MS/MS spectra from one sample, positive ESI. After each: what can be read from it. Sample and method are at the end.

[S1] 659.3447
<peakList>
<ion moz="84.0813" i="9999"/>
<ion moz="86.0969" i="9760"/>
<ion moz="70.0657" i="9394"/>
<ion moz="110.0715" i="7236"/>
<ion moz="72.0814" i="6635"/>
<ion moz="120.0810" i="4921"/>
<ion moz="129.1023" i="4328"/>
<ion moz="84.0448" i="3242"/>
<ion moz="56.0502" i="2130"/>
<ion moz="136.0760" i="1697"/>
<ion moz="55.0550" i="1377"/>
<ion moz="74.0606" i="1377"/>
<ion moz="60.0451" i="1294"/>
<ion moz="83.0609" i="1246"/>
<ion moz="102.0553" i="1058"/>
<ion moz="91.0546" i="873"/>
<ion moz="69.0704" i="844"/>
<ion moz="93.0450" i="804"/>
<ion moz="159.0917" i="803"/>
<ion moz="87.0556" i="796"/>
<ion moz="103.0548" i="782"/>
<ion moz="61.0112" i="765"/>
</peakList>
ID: By mass alone: 120.0810 C8H10N+, 110.0715 C5H8N3+, 86.0969 C5H12N+, 84.0813 C5H10N+, 84.0448 C4H6NO+, 72.0814 C4H10N+, 70.0657 C4H8N+, 56.0502 C3H6N+. Often a marker: 120.0810 (phenylalanine immonium), 110.0715 (histidine immonium), 86.0969 (leucine or isoleucine immonium); isomers are possible. Retention time: 2.5 min.

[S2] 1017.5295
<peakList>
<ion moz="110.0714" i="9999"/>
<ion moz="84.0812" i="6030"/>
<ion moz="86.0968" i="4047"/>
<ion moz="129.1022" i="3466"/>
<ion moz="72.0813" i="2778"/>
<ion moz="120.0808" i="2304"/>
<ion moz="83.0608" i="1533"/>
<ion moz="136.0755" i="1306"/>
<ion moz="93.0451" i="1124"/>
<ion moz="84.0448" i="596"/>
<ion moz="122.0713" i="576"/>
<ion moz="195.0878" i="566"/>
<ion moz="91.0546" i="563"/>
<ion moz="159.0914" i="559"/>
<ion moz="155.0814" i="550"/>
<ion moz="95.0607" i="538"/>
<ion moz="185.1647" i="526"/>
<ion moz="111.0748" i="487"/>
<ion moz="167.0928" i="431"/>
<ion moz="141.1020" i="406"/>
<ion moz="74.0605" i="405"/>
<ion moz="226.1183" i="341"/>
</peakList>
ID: By mass alone: 120.0808 C8H10N+, 110.0714 C5H8N3+, 93.0451 C5H5N2+, 86.0968 C5H12N+, 84.0812 C5H10N+, 84.0448 C4H6NO+, 83.0608 C4H7N2+, 72.0813 C4H10N+. Often a marker: 120.0808 (phenylalanine immonium), 110.0714 (histidine immonium), 86.0968 (leucine or isoleucine immonium); isomers are possible. Retention time: 2.4 min.

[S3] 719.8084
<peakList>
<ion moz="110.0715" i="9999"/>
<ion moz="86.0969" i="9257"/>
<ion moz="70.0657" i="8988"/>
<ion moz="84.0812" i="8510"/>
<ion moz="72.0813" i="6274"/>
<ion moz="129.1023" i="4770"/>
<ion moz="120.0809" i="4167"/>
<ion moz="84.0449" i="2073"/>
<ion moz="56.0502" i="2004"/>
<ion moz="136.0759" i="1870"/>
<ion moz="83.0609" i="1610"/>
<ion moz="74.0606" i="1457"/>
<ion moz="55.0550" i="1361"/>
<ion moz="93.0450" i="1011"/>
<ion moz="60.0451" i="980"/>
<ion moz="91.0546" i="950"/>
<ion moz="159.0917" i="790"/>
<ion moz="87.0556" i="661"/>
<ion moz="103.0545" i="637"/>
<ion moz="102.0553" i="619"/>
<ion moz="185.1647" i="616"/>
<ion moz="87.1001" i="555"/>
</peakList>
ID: By mass alone: 120.0809 C8H10N+, 110.0715 C5H8N3+, 86.0969 C5H12N+, 84.0812 C5H10N+, 84.0449 C4H6NO+, 72.0813 C4H10N+, 70.0657 C4H8N+, 56.0502 C3H6N+. Often a marker: 120.0809 (phenylalanine immonium), 110.0715 (histidine immonium), 86.0969 (leucine or isoleucine immonium); isomers are possible. Retention time: 2.5 min.

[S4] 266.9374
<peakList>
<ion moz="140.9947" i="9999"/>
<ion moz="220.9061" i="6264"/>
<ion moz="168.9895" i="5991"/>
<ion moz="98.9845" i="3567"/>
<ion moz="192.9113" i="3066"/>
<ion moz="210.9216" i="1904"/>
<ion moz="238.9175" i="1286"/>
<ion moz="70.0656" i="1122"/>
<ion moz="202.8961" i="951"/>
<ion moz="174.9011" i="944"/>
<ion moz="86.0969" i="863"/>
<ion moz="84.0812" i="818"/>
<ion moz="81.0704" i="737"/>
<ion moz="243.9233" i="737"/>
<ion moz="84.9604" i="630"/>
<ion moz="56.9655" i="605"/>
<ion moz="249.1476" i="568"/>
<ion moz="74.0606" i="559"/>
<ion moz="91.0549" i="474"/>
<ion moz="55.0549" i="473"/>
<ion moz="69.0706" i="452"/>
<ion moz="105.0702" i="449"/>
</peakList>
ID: Reads as inorganic or metal-containing ion. Retention time: 1.3 min.

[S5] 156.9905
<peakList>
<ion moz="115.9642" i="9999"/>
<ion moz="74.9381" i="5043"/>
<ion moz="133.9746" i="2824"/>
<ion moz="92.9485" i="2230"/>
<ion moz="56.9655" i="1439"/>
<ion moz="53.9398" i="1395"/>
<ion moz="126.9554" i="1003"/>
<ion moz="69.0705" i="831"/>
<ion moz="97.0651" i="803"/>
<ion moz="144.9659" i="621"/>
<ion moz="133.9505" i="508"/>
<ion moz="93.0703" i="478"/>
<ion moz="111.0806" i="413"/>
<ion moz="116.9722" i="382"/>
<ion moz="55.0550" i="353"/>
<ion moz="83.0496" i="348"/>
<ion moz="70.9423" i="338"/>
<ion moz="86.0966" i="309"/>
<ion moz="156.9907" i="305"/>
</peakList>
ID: Reads as inorganic or metal-containing ion. Retention time: 1.4 min.

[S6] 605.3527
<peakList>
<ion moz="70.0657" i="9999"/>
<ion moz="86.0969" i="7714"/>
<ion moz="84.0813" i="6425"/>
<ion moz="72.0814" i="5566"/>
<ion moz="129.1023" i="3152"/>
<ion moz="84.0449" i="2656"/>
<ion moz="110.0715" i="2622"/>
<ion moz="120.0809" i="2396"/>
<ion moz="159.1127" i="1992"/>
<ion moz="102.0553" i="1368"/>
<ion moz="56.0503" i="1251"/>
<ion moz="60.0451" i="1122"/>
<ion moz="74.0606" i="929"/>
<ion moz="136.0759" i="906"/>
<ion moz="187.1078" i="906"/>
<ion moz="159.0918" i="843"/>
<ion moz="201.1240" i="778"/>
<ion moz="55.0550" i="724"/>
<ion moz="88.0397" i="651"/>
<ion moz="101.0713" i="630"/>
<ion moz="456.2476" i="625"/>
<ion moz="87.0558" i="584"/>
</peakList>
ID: Ion C26H49N6O10+, likely [M+H]+ of C26H48N6O10; structure open. Retention time: 2.3 min.

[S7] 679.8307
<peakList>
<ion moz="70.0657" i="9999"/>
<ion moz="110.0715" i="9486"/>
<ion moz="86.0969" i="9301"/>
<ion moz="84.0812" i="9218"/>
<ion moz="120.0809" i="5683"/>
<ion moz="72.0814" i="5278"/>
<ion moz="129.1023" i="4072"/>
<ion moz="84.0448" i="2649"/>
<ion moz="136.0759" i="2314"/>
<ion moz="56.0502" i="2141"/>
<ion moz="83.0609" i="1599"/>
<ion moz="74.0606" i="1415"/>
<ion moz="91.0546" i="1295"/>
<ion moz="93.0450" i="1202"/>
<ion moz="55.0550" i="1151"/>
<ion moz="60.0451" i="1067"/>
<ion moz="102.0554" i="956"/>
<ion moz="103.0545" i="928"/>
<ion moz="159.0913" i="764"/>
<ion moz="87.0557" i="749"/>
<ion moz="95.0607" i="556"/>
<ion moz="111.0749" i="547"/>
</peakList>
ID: By mass alone: 136.0759 C8H10NO+, 120.0809 C8H10N+, 110.0715 C5H8N3+, 86.0969 C5H12N+, 84.0812 C5H10N+, 84.0448 C4H6NO+, 72.0814 C4H10N+, 70.0657 C4H8N+. Often a marker: 136.0759 (tyrosine immonium), 120.0809 (phenylalanine immonium), 110.0715 (histidine immonium); isomers are possible. Retention time: 2.4 min.

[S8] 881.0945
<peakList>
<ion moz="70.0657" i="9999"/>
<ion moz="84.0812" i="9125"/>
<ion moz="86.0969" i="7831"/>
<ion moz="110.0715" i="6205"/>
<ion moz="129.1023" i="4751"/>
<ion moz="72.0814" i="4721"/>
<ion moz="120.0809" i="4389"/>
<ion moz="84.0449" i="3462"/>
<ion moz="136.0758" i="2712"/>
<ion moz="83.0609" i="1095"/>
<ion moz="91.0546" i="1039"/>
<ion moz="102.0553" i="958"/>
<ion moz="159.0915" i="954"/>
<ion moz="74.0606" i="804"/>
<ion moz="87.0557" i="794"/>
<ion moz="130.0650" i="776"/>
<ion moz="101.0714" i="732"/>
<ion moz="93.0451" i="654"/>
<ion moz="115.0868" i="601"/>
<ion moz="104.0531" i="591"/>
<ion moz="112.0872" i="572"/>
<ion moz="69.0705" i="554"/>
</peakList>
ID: By mass alone: 120.0809 C8H10N+, 110.0715 C5H8N3+, 86.0969 C5H12N+, 84.0812 C5H10N+, 84.0449 C4H6NO+, 83.0609 C4H7N2+, 72.0814 C4H10N+, 70.0657 C4H8N+. Often a marker: 120.0809 (phenylalanine immonium), 110.0715 (histidine immonium), 86.0969 (leucine or isoleucine immonium); isomers are possible. Retention time: 2.5 min.

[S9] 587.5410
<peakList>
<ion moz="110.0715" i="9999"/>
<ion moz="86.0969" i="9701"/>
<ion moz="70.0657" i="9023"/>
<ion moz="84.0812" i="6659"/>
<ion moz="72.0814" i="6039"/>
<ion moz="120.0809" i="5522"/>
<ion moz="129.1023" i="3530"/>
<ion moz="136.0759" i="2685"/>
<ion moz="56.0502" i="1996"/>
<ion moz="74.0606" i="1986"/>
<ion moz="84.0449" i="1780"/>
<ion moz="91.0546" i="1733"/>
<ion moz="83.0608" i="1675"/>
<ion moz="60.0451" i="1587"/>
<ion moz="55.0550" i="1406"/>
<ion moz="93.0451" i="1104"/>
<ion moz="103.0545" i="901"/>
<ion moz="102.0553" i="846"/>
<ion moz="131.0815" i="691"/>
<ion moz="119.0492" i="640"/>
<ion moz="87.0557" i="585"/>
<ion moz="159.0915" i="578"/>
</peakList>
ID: By mass alone: 136.0759 C8H10NO+, 120.0809 C8H10N+, 110.0715 C5H8N3+, 86.0969 C5H12N+, 84.0812 C5H10N+, 72.0814 C4H10N+, 70.0657 C4H8N+, 56.0502 C3H6N+. Often a marker: 136.0759 (tyrosine immonium), 120.0809 (phenylalanine immonium), 110.0715 (histidine immonium); isomers are possible. Retention time: 2.4 min.

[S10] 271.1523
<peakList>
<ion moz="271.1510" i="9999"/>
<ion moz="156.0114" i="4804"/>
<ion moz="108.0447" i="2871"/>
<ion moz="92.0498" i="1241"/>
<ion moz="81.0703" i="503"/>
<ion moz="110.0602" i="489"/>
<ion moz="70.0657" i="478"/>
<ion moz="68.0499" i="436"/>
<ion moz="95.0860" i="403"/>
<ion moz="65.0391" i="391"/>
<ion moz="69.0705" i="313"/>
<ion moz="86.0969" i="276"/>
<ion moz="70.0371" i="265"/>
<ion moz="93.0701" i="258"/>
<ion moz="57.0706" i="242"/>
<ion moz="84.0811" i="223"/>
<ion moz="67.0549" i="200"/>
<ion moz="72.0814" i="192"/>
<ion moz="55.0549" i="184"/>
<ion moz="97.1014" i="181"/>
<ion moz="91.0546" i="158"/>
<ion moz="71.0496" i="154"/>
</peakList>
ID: By mass alone: 110.0602 C6H8NO+, 108.0447 C6H6NO+, 95.0860 C7H11+, 92.0498 C6H6N+, 81.0703 C6H9+, 70.0657 C4H8N+, 68.0499 C4H6N+, 65.0391 C5H5+. Retention time: 2.3 min.

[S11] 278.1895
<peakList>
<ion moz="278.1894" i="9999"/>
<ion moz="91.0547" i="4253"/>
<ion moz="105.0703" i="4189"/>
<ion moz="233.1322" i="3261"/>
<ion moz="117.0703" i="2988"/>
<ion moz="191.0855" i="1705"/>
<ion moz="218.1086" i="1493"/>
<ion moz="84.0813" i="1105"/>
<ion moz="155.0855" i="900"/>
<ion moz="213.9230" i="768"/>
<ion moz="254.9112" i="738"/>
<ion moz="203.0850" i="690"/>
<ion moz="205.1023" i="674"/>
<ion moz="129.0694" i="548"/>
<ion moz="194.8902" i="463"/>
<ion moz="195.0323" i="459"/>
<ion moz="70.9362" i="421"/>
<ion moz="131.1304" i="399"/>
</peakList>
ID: Mass differences fit C2H7N to 233.1322. Formula candidates: C20H24N+ (69% of fragment height). Top candidate: [M+H]+ of C20H23N. If C20H24N+: peaks explained: 105.0703 C8H9+, 91.0547 C7H7+. Retention time: 1.9 min.

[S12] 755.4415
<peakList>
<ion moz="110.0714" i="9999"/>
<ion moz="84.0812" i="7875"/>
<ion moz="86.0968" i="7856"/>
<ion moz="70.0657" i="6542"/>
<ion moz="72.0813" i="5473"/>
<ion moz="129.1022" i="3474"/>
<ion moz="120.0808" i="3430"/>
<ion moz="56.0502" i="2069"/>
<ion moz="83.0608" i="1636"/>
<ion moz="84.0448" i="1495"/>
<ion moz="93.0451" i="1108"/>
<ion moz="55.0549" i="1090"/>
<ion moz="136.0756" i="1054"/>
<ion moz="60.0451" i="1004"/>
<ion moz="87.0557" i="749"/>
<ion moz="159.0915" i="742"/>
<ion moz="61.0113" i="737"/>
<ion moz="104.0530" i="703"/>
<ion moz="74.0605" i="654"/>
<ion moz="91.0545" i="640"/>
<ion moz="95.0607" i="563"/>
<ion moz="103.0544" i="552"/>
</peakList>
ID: By mass alone: 120.0808 C8H10N+, 110.0714 C5H8N3+, 86.0968 C5H12N+, 84.0812 C5H10N+, 83.0608 C4H7N2+, 72.0813 C4H10N+, 70.0657 C4H8N+, 56.0502 C3H6N+. Often a marker: 120.0808 (phenylalanine immonium), 110.0714 (histidine immonium), 86.0968 (leucine or isoleucine immonium); isomers are possible. Retention time: 2.5 min.

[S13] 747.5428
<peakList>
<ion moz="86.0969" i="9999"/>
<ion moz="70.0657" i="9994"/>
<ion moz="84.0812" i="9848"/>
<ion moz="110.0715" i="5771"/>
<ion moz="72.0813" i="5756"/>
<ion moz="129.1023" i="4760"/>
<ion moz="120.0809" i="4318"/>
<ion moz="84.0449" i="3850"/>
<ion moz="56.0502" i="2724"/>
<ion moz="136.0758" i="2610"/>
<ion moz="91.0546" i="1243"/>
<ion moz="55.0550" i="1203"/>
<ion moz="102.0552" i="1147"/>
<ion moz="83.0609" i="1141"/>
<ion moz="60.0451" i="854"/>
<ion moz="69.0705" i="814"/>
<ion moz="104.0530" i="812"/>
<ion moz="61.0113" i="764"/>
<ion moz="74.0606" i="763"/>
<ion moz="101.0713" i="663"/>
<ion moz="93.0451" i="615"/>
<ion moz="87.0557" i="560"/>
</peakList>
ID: By mass alone: 120.0809 C8H10N+, 110.0715 C5H8N3+, 86.0969 C5H12N+, 84.0812 C5H10N+, 84.0449 C4H6NO+, 72.0813 C4H10N+, 70.0657 C4H8N+, 56.0502 C3H6N+. Often a marker: 120.0809 (phenylalanine immonium), 110.0715 (histidine immonium), 86.0969 (leucine or isoleucine immonium); isomers are possible. Retention time: 2.5 min.

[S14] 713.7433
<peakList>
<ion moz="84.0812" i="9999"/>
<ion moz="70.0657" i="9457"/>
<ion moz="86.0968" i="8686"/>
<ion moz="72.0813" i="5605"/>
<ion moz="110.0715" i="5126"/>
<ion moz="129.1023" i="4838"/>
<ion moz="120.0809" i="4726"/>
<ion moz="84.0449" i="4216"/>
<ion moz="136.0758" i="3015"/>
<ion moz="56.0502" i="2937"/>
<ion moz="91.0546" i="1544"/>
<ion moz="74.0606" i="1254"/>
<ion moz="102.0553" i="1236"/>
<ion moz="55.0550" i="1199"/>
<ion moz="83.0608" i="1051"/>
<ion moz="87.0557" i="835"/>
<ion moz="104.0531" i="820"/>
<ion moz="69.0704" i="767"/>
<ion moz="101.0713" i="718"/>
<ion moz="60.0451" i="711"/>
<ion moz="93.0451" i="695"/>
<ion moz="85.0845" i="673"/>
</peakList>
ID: By mass alone: 120.0809 C8H10N+, 110.0715 C5H8N3+, 86.0968 C5H12N+, 84.0812 C5H10N+, 84.0449 C4H6NO+, 72.0813 C4H10N+, 70.0657 C4H8N+, 56.0502 C3H6N+. Often a marker: 120.0809 (phenylalanine immonium), 110.0715 (histidine immonium), 86.0968 (leucine or isoleucine immonium); isomers are possible. Retention time: 2.4 min.

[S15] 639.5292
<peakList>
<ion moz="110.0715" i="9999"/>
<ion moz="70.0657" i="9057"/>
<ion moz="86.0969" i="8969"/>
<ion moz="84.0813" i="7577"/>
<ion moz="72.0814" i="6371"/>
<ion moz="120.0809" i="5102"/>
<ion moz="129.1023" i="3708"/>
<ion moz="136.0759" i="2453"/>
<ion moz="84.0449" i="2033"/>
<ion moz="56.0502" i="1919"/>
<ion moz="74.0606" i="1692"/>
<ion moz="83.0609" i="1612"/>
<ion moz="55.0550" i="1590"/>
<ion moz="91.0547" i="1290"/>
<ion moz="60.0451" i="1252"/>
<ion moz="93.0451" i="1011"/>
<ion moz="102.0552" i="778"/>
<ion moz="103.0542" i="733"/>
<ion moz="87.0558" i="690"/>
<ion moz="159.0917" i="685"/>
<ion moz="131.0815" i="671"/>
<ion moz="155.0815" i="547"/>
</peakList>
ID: By mass alone: 136.0759 C8H10NO+, 120.0809 C8H10N+, 110.0715 C5H8N3+, 86.0969 C5H12N+, 84.0813 C5H10N+, 84.0449 C4H6NO+, 72.0814 C4H10N+, 70.0657 C4H8N+. Often a marker: 136.0759 (tyrosine immonium), 120.0809 (phenylalanine immonium), 110.0715 (histidine immonium); isomers are possible. Retention time: 2.4 min.

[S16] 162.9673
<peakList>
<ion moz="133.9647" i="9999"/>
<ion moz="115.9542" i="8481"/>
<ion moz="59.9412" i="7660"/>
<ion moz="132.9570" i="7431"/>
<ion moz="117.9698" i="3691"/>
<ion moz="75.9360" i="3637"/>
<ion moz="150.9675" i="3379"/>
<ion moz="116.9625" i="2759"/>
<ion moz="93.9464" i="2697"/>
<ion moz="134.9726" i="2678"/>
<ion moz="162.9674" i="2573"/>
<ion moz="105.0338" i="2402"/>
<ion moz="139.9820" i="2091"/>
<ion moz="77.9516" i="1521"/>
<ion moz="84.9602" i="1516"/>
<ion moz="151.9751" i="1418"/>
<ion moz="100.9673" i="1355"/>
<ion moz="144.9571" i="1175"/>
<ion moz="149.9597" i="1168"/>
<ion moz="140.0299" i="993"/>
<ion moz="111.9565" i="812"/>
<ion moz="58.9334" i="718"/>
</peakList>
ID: Reads as inorganic or metal-containing ion. Retention time: 0.7 min.

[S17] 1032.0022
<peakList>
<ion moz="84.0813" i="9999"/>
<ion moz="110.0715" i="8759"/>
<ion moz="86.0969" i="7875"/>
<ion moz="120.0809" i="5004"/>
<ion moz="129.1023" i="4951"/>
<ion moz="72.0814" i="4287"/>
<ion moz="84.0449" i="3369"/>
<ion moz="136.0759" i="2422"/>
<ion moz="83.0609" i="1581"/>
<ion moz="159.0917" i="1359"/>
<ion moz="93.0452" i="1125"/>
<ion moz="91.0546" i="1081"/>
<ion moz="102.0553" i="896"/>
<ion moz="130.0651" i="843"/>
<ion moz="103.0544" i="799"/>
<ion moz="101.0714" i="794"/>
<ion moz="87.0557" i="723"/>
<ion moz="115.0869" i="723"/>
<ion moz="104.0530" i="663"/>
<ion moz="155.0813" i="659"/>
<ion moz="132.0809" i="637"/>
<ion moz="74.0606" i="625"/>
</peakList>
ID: By mass alone: 136.0759 C8H10NO+, 129.1023 C6H13N2O+, 120.0809 C8H10N+, 110.0715 C5H8N3+, 86.0969 C5H12N+, 84.0813 C5H10N+, 84.0449 C4H6NO+, 72.0814 C4H10N+. Often a marker: 136.0759 (tyrosine immonium), 120.0809 (phenylalanine immonium), 110.0715 (histidine immonium); isomers are possible. Retention time: 2.5 min.

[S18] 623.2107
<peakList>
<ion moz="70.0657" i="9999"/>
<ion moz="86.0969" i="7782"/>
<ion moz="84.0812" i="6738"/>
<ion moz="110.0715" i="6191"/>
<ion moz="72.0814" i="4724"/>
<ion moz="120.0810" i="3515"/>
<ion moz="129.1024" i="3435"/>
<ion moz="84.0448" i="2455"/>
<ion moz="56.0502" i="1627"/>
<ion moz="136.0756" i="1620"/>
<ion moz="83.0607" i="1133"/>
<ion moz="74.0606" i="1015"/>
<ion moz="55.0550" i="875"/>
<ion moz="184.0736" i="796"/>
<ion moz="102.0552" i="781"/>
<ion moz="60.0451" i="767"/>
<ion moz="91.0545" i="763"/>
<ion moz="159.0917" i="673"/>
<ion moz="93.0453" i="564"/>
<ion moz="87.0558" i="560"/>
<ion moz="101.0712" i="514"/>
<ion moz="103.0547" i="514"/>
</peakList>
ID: By mass alone: 129.1024 C6H13N2O+, 120.0810 C8H10N+, 110.0715 C5H8N3+, 86.0969 C5H12N+, 84.0812 C5H10N+, 84.0448 C4H6NO+, 72.0814 C4H10N+, 70.0657 C4H8N+. Often a marker: 120.0810 (phenylalanine immonium), 110.0715 (histidine immonium), 84.0812 (lysine or pipecolate immonium); isomers are possible. Retention time: 2.4 min.

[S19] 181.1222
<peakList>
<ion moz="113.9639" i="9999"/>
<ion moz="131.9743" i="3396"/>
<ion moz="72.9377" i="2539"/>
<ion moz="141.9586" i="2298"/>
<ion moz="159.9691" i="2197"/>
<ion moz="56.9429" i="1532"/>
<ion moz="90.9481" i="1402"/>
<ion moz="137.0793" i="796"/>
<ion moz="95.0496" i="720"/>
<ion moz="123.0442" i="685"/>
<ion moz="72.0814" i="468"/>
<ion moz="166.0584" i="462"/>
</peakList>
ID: By mass alone: 123.0442 C7H7O2+, 95.0496 C6H7O+. Retention time: 0.7 min.

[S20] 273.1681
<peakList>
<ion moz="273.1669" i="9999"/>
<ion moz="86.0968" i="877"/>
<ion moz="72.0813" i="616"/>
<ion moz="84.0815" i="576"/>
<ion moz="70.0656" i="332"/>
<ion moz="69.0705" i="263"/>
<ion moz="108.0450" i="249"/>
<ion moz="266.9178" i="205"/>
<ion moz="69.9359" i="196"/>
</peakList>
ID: By mass alone: 108.0450 C6H6NO+, 86.0968 C5H12N+, 84.0815 C5H10N+, 72.0813 C4H10N+, 70.0656 C4H8N+, 69.0705 C5H9+. Often a marker: 86.0968 (leucine or isoleucine immonium), 84.0815 (lysine or pipecolate immonium), 70.0656 (proline immonium); isomers are possible. Retention time: 2.4 min.

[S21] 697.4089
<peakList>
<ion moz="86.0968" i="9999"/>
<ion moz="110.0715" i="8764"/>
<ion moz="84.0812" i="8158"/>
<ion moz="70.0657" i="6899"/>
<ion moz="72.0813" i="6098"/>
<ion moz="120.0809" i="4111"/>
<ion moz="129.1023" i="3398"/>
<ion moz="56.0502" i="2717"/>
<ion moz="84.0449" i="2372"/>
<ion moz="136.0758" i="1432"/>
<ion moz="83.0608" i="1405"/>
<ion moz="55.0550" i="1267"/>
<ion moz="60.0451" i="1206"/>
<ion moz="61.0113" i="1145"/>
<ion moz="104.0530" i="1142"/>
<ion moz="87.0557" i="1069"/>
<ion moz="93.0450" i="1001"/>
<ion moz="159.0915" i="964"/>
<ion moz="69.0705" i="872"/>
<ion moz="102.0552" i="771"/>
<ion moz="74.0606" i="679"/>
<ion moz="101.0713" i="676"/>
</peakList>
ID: By mass alone: 120.0809 C8H10N+, 110.0715 C5H8N3+, 86.0968 C5H12N+, 84.0812 C5H10N+, 84.0449 C4H6NO+, 72.0813 C4H10N+, 70.0657 C4H8N+, 56.0502 C3H6N+. Often a marker: 120.0809 (phenylalanine immonium), 110.0715 (histidine immonium), 86.0968 (leucine or isoleucine immonium); isomers are possible. Retention time: 2.5 min.

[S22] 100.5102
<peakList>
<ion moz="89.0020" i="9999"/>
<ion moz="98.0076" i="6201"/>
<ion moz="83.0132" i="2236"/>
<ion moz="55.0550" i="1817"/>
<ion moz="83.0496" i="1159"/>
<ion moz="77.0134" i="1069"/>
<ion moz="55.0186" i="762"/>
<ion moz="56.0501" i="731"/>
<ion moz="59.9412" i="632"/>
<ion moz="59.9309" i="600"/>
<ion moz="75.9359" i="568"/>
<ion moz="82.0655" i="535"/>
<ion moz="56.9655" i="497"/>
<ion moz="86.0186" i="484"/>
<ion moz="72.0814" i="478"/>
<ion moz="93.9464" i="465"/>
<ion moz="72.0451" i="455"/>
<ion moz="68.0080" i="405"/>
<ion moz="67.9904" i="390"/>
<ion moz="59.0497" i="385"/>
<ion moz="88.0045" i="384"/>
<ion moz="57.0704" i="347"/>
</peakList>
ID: Not annotated. Retention time: 1.9 min.

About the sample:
MS platform: Q Exactive Plus
Study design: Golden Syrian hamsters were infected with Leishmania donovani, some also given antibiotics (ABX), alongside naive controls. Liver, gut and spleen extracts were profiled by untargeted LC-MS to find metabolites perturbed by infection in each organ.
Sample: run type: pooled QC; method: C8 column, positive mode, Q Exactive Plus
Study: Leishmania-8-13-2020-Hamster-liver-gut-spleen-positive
